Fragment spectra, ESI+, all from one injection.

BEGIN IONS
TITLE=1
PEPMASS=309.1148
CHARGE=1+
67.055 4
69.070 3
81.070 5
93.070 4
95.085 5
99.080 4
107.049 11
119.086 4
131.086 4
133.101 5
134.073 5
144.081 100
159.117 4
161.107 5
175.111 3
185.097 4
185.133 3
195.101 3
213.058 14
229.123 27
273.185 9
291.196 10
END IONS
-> Small ions: 144.081 C10H10N+, 133.101 C10H13+, 107.049 C7H7O+. Formula candidates: C17H14FN4O+ (77% of fragment height). Retention time: 250 s.

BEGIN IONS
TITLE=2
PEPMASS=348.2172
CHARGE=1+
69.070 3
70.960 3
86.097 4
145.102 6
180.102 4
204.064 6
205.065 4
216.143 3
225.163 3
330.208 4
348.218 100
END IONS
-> Best ion formula, uncertain: C20H30NO4+. Retention time: 169 s.
Peak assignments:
- 348.218 = precursor
- 330.208 = C20H28NO3+ (loss of H2O)
- 180.102 = C10H14NO2+ (loss of C10H16O2)
- 145.102 = C11H13+
- 86.097 = C5H12N+
- 69.070 = C5H9+

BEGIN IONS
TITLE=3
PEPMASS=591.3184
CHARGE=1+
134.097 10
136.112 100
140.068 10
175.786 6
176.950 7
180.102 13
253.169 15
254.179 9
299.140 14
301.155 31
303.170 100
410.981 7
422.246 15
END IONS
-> Small ions: 136.112 C9H14N+, 134.097 C9H12N+. Retention time: 287 s.

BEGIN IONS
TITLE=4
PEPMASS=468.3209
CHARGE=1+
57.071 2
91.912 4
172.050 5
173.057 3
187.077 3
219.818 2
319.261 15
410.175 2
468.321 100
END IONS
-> Small ions: 172.050 C9H6N3O+, 57.071 C4H9+. Retention time: 495 s.

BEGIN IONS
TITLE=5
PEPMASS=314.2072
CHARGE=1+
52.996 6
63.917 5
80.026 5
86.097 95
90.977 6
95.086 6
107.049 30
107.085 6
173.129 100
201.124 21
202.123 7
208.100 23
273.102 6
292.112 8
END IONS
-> Best ion formula, uncertain: C15H28N3O4+. Retention time: 154 s.
Peak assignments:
- 202.123 = C13H16NO+ (loss of C2H12N2O3)
- 201.124 = C9H17N2O3+ (loss of C6H11NO)
- 173.129 = C8H17N2O2+ (loss of C7H11NO2)
- 107.085 = C8H11+
- 107.049 = C7H7O+
- 95.086 = C7H11+
- 86.097 = C5H12N+

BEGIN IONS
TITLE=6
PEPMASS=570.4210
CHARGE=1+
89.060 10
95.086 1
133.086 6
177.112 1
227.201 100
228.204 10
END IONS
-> Likely CCCCCCCCCCCC(=O)OCCOCCOCCOCCOCCOCCOCCOCCO or a close isomer (C28H56O10, [M+NH4]+). Likely class: Fatty Acyls. Retention time: 403 s.
Possible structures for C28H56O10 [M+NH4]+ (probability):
- CCCCCCCCCCCC(=O)OCCOCCOCCOCCOCCOCCOCCOCCO: 76%
- not listed: 24%
Peak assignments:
- 227.201 = C14H27O2+
- 133.086 = C6H13O3+
- 89.060 = C4H9O2+

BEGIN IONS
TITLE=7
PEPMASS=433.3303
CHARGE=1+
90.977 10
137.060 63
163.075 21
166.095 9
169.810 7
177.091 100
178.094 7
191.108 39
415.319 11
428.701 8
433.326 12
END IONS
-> Tentatively Cc1cc(O)cc2c1OC(C)(CCCC(C)CCCC(C)CCCC(C)C(=O)O)CC2 or a related isomer (C27H44O4, [M+H]+). Likely class: Prenol lipids. Retention time: 478 s.
Possible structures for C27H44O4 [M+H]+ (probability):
- Cc1cc(O)cc2c1OC(C)(CCCC(C)CCCC(C)CCCC(C)C(=O)O)CC2: 69%
- not listed: 31%
Peak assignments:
- 191.108 = C12H15O2+
- 177.091 = C11H13O2+
- 163.075 = C10H11O2+
- 137.060 = C8H9O2+

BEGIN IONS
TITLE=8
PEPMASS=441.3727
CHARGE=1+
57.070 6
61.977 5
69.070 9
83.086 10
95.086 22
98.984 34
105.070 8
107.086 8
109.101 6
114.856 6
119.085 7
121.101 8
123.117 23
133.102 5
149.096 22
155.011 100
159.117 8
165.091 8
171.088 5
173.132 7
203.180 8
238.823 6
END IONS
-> Ion formula C30H49O2+; adduct and structure open. This scan alone may not settle the call. Much of the strong signal is not assigned to this ion. Retention time: 355 s.

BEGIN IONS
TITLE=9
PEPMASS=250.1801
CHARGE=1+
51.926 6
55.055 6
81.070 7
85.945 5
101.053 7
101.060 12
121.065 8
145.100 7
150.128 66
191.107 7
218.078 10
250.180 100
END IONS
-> Best ion formula, uncertain: C15H24NO2+. Retention time: 185 s.
Peak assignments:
- 250.180 = precursor
- 191.107 = C12H15O2+ (loss of C3H9N)
- 150.128 = C10H16N+ (loss of C5H8O2)
- 145.100 = C11H13+ (loss of C4H11NO2)
- 121.065 = C8H9O+ (loss of C7H15NO)
- 101.060 = C5H9O2+ (loss of C10H15N)
- 81.070 = C6H9+ (loss of C9H15NO2)
- 55.055 = C4H7+ (loss of C11H17NO2)

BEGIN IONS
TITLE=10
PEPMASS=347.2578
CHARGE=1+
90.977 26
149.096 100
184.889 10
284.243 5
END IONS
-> Best ion formula, uncertain: C22H35O3+. Retention time: 504 s.
Peak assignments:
- 149.096 = C10H13O+ (loss of C12H22O2)

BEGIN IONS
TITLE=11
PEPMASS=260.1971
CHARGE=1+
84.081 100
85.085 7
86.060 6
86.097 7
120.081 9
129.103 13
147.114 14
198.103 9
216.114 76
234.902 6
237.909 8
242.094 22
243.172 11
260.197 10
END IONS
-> Ion C12H26N3O3+, likely [M+H]+ of C12H25N3O3; structure open. Likely class: Carboxylic acids and derivatives. Retention time: 137 s.
Possible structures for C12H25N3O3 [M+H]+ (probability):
- H-Lys-Leu-OH, CC(C)CC(NC(=O)C(N)CCCCN)C(=O)O: 13%
- not listed: 87%
Peak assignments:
- 260.197 = precursor
- 243.172 = C12H23N2O3+ (loss of NH3)
- 147.114 = C6H15N2O2+ (loss of C6H11NO)
- 129.103 = C6H13N2O+ (loss of C6H13NO2)
- 120.081 = C8H10N+ (loss of C4H16N2O3)
- 86.097 = C5H12N+ (loss of C7H14N2O3)
- 86.060 = C4H8NO+ (loss of C8H18N2O2)
- 84.081 = C5H10N+ (loss of C7H16N2O3)

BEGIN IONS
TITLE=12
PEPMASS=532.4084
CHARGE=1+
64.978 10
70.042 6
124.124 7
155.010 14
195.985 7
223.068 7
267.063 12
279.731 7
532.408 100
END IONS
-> Best ion formula, uncertain: C29H55N3NaO4+. Another ion of the same compound would help confirm this. Retention time: 459 s.

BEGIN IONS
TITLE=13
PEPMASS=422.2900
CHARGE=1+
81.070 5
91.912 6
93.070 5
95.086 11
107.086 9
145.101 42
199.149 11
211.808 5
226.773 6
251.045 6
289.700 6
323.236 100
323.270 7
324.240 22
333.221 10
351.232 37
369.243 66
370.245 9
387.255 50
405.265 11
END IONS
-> Tentatively 3a-7,12-diketo-cholanic-acid, CC(CCC(=O)O)C1CCC2C3C(=O)CC4CC(O)CCC4(C)C3CC(=O)C12C or a related isomer (C24H36O5, [M+NH4]+). Likely class: Steroids and steroid derivatives. Retention time: 252 s.
Possible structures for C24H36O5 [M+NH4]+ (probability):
- 3a-7,12-diketo-cholanic-acid, CC(CCC(=O)O)C1CCC2C3C(=O)CC4CC(O)CCC4(C)C3CC(=O)C12C: 13%
- 3alpha,11-Dihydroxy-12-oxo-5beta-chol-9(11)-en-24-oic Acid, CC(CCC(=O)O)C1CCC2C3CCC4CC(O)CCC4(C)C3=C(O)C(=O)C12C: 4%
- not listed: 83%
Peak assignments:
- 405.265 = C24H37O5+ (loss of NH3)
- 387.255 = C24H35O4+ (loss of H2O + NH3)
- 369.243 = C24H33O3+ (loss of 2 H2O + NH3)
- 351.232 = C24H31O2+ (loss of H9NO3)
- 333.221 = C24H29O+ (loss of H11NO4)
- 323.236 = C23H31O+ (loss of CH9NO4)
- 199.149 = C15H19+
- 145.101 = C11H13+
- 107.086 = C8H11+
- 95.086 = C7H11+
- 93.070 = C7H9+
- 81.070 = C6H9+

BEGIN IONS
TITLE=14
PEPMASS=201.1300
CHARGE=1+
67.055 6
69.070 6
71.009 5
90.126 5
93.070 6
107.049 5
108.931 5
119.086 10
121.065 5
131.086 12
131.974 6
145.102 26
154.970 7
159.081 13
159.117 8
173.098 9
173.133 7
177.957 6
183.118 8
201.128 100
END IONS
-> Losses from the precursor: C2H4 to 173.098. Small ions: 69.070 C5H9+, 67.055 C5H7+. Retention time: 248 s.

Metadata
Source: Rattus norvegicus
Acquired on: Q Exactive
Study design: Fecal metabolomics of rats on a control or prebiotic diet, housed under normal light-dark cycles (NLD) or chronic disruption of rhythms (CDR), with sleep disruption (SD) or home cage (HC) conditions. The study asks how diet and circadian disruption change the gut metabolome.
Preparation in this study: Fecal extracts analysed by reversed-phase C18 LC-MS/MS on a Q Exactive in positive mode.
Sample: material: feces; treatment: prebiotic diet; setting: chronic disruption of rhythms
Data set: ONR Primary - Rat - fecal
Keywords: ONR, Stool, metabolomics, sleep, GNPS
